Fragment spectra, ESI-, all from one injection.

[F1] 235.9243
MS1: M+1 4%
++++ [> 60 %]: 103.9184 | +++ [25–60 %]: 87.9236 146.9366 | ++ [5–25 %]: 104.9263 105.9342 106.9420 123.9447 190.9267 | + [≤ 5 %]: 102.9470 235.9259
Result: Reads as inorganic or metal-containing ion. Retention 20.3 min. Collision energy 25.

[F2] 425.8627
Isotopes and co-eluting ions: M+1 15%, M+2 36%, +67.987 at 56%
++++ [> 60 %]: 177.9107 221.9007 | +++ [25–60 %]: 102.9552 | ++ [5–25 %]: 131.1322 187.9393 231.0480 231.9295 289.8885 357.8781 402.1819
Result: Reads as inorganic or metal-containing ion. Retention 20.3 min. Collision energy 25.

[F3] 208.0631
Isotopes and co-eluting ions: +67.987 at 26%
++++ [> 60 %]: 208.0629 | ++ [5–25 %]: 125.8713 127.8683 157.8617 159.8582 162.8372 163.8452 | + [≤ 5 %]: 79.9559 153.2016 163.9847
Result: Reads as inorganic or metal-containing ion. Retention 20.3 min. Collision energy 25.

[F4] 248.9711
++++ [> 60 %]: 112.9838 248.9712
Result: Reads as inorganic or metal-containing ion. This scan alone may not settle the call. The spectrum may be mixed. Retention 20.3 min. Collision energy 25.

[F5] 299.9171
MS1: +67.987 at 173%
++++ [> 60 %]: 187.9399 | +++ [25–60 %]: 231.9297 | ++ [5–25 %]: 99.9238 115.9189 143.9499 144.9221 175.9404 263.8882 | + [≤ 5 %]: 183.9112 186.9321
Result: Reads as inorganic or metal-containing ion. Retention 20.3 min. Collision energy 25.

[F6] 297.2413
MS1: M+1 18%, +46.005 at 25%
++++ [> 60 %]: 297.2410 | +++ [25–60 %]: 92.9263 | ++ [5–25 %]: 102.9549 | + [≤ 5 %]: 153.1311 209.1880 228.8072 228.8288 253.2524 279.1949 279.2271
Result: Reads as inorganic or metal-containing ion. Retention 20.4 min. Collision energy 25.

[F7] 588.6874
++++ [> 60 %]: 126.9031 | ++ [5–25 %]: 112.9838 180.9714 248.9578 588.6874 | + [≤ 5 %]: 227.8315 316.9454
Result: Reads as inorganic or metal-containing ion. The spectrum may be mixed. Retention 20.4 min. Collision energy 25.

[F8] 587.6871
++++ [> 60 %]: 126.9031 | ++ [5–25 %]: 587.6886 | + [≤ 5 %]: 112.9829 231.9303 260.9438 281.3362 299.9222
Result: Reads as inorganic or metal-containing ion. Retention 20.4 min. Collision energy 25.

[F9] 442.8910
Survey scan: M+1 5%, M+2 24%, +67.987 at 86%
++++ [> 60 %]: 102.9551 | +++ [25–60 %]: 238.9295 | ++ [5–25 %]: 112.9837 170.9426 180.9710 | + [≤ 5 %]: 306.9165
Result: Reads as inorganic or metal-containing ion. Retention 20.4 min. Collision energy 25.

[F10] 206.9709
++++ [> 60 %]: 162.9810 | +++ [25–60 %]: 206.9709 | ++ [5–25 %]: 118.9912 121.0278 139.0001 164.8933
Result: Reads as inorganic or metal-containing ion. Retention 20.4 min. Collision energy 25.

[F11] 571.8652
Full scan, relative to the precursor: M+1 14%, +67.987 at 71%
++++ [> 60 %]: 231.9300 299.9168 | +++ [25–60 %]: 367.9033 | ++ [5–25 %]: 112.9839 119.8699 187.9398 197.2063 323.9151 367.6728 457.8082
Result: Reads as inorganic or metal-containing ion. Retention 20.4 min. Collision energy 25.

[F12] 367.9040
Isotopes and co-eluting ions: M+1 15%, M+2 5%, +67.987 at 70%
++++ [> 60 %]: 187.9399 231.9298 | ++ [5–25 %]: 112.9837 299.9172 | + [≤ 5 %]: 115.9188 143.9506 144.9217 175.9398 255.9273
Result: Reads as inorganic or metal-containing ion. Retention 20.4 min. Collision energy 25.

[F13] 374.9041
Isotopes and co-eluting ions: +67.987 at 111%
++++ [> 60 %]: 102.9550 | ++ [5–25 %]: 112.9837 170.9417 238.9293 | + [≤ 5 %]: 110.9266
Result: Probably not a sample metabolite as such: salt cluster ion, C5H5O10ClNa5-. Retention 20.4 min. Collision energy 25.

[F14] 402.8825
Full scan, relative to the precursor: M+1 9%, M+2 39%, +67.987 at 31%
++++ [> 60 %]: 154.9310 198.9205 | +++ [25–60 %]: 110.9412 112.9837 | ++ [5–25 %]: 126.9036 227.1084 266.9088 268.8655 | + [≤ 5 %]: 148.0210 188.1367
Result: Reads as inorganic or metal-containing ion. Retention 20.4 min. Collision energy 25.

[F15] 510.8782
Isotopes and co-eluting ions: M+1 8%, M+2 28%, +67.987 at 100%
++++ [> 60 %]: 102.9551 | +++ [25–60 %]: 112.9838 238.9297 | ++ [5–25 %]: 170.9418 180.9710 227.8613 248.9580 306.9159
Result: Reads as inorganic or metal-containing ion. Retention 20.4 min. Collision energy 25.

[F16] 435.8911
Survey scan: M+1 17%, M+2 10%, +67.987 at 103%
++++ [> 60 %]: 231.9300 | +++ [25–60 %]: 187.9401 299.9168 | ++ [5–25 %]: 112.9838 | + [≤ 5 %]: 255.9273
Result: Reads as inorganic or metal-containing ion. Retention 20.4 min. Collision energy 25.

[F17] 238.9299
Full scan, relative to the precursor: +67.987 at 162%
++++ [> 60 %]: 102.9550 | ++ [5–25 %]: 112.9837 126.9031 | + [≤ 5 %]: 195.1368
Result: Reads as inorganic or metal-containing ion. This scan alone may not settle the call. Retention 20.5 min. Collision energy 25.

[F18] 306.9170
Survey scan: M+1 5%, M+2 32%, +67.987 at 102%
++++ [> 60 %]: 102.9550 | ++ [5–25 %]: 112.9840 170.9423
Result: Reads as inorganic or metal-containing ion. Retention 20.5 min. Collision energy 25.

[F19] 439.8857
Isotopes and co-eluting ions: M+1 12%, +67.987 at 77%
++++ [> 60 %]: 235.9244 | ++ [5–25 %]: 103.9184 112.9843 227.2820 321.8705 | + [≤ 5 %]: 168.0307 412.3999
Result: Reads as inorganic or metal-containing ion. This scan alone may not settle the call. Retention 20.5 min. Collision energy 25.

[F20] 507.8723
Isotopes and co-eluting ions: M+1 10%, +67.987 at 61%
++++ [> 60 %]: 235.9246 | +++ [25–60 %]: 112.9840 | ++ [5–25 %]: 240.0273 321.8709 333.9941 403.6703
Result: Reads as inorganic or metal-containing ion. Retention 20.5 min. Collision energy 25.

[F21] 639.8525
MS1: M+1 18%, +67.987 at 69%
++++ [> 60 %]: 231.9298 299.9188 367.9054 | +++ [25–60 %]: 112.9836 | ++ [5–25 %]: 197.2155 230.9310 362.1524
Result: Reads as inorganic or metal-containing ion. Retention 20.5 min. Collision energy 25.

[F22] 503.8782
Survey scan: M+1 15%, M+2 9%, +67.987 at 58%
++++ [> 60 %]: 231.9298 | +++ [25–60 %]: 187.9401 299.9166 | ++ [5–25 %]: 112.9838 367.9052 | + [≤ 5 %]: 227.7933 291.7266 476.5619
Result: Reads as inorganic or metal-containing ion. Retention 20.5 min. Collision energy 25.

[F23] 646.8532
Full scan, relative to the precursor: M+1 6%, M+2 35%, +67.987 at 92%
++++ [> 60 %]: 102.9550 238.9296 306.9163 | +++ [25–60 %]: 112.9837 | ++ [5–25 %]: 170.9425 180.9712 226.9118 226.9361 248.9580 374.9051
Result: Reads as inorganic or metal-containing ion. Retention 20.5 min. Collision energy 25.

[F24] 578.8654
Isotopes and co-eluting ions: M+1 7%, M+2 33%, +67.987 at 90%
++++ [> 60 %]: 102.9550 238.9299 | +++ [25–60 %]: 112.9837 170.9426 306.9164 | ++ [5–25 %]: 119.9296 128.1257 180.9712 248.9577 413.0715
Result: Reads as inorganic or metal-containing ion. Retention 20.6 min. Collision energy 25.

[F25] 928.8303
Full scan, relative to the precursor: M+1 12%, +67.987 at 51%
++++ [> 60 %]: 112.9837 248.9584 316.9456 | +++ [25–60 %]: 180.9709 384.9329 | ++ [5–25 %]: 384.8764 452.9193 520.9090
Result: Probably not a sample metabolite as such: salt cluster ion, C14H10O24F6Na11-. Retention 20.6 min. Collision energy 25.

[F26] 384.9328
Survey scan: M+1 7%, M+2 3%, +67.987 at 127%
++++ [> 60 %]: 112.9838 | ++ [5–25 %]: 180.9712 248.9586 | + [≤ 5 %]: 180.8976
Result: Probably not a sample metabolite as such: salt cluster ion, C6O6F9Na2-. Retention 20.6 min. Collision energy 25.

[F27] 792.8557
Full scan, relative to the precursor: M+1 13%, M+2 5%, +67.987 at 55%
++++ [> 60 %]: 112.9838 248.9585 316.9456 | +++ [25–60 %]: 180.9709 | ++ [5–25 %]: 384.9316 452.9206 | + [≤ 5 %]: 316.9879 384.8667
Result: Probably not a sample metabolite as such: salt cluster ion, C12H8O20F6Na9-. Retention 20.6 min. Collision energy 25.

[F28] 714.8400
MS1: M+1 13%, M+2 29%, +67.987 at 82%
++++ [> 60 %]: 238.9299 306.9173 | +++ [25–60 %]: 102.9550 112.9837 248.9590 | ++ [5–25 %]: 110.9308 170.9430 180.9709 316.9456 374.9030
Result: Probably not a sample metabolite as such: salt cluster ion, C10H10O20ClNa10-. Retention 20.6 min. Collision energy 25.

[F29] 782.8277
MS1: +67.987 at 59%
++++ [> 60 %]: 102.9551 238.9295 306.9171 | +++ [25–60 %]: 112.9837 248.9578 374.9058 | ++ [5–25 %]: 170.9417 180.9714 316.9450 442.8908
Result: Probably not a sample metabolite as such: salt cluster ion, C11H11O22ClNa11-. Retention 20.6 min. Collision energy 25.

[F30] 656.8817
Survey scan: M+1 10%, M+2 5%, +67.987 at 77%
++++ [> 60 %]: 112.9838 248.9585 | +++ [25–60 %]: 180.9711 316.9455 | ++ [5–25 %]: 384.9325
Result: Reads as inorganic or metal-containing ion. Retention 20.6 min. Collision energy 25.

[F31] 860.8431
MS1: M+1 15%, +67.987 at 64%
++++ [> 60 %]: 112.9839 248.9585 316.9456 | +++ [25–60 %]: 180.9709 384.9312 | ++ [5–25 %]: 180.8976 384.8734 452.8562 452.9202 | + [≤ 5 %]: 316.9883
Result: Probably not a sample metabolite as such: salt cluster ion, C13H9O22F6Na10-. Retention 20.6 min. Collision energy 25.

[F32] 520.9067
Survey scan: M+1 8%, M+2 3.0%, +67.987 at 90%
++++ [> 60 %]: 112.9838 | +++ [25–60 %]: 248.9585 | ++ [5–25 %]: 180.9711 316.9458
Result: Reads as inorganic or metal-containing ion. Retention 20.6 min. Collision energy 25.

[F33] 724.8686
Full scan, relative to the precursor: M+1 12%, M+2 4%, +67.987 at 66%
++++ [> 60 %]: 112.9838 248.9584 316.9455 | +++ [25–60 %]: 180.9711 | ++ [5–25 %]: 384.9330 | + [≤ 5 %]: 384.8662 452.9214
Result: Probably not a sample metabolite as such: salt cluster ion, C11H7O18F6Na8-. Retention 20.6 min. Collision energy 25.

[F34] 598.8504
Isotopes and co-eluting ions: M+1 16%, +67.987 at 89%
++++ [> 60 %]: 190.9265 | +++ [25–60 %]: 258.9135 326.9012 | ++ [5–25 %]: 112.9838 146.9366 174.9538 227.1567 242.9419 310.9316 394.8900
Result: Reads as inorganic or metal-containing ion. Retention 20.6 min. Collision energy 25.

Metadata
Organism: Mus musculus
Mass spectrometer: Thermo Q Exactive Plus Orbitrap
Preparation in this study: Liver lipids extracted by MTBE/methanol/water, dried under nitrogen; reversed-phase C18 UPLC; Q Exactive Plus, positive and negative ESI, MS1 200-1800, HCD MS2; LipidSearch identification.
Time: 16 weeks
Method: negative mode, reversed phase C18
Material: liver
Genotype: LBP overexpression knock-in (LBP KI/KI)
Treatment: normal diet
Study: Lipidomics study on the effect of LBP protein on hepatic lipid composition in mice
